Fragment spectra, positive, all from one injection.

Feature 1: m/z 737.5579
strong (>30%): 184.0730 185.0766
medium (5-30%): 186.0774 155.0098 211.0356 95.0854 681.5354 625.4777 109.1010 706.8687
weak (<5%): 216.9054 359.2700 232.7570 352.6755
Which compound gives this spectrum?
Likely the lipid SM 37:5;O2 (C42H77N2O6P, [M+H]+). Estimated probability 0.75. RT = 3591 s.
Annotated peaks: 681.5354: C39H74N2O5P+ loss of C3H4O; 184.0730: C5H15NO4P+; 155.0098: C3H8O5P+; 109.1010: C8H13+; 95.0854: C7H11+

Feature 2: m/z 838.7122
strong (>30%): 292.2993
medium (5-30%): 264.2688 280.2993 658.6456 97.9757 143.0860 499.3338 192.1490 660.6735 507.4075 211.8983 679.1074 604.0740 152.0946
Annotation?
Ion C50H96NO8+, likely [M+H]+ of C50H95NO8; structure open. Class: Sphingolipids. A better scan would help confirm this. Estimated probability 0.91. RT = 3589 s.
Annotated peaks: 658.6456: C44H84NO2+; 292.2993: C20H38N+; 280.2993: C19H38N+; 264.2688: C18H34N+; 143.0860: C11H11+

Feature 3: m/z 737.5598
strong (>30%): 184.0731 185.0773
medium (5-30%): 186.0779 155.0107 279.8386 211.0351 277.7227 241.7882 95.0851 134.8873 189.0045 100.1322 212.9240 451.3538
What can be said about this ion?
Likely the lipid SM 37:5;O2 (C42H77N2O6P, [M+H]+). Estimated probability 0.75. RT = 3527 s.
Annotated peaks: 184.0731: C5H15NO4P+; 155.0107: C3H8O5P+; 95.0851: C7H11+

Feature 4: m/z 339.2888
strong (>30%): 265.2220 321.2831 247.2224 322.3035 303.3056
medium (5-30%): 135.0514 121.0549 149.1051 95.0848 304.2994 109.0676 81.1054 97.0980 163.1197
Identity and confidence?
Best ion formula, uncertain: C21H39O3+. Much of the strong signal is not assigned to this ion. RT = 3394 s

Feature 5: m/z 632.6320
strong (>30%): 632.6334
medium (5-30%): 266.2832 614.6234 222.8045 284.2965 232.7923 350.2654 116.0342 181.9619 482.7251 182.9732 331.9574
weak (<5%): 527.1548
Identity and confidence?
Best ion formula, uncertain: C42H82NO2+. RT = 3508 s

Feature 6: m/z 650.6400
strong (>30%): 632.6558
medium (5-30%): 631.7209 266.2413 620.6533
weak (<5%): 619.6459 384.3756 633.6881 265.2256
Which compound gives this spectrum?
The ion is C42H84NO3+. A better scan would help confirm this. Much of the strong signal is not assigned to this ion. RT = 3564 s

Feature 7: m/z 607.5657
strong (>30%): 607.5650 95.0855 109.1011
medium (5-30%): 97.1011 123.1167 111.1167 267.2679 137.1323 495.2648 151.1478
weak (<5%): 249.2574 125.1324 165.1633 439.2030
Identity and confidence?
The ion is C39H75O4+. Estimated probability 1.00. RT = 3612 s.
Annotated peaks: 607.5650: C39H75O4+ (precursor); 267.2679: C18H35O+; 249.2574: C18H33+; 165.1633: C12H21+; 151.1478: C11H19+; 137.1323: C10H17+; 125.1324: C9H17+; 123.1167: C9H15+; 111.1167: C8H15+; 109.1011: C8H13+; 97.1011: C7H13+; 95.0855: C7H11+

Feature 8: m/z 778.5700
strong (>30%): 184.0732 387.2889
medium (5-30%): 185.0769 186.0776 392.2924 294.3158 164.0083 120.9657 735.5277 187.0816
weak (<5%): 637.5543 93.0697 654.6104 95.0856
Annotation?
Best ion formula, uncertain: C45H81NO7P+. A better scan would help confirm this. Estimated probability 0.82. RT = 3251 s.
Annotated peaks: 735.5277: C43H76O7P+ loss of C2H5N; 637.5543: C43H73O3+; 387.2889: C25H39O3+; 294.3158: C20H40N+; 184.0732: C5H15NO4P+

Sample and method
Species: Homo sapiens
Acquired on: LTQ Orbitrap Velos
Preparation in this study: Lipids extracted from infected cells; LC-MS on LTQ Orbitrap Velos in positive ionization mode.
This injection: method: lipidomics, positive ionization, LTQ Orbitrap Velos; material: cells; dose: MOI 5; strain: 2B4; time: 12 h post-infection; treatment: icSARS-CoV delta ORF6 mutant infection
Title: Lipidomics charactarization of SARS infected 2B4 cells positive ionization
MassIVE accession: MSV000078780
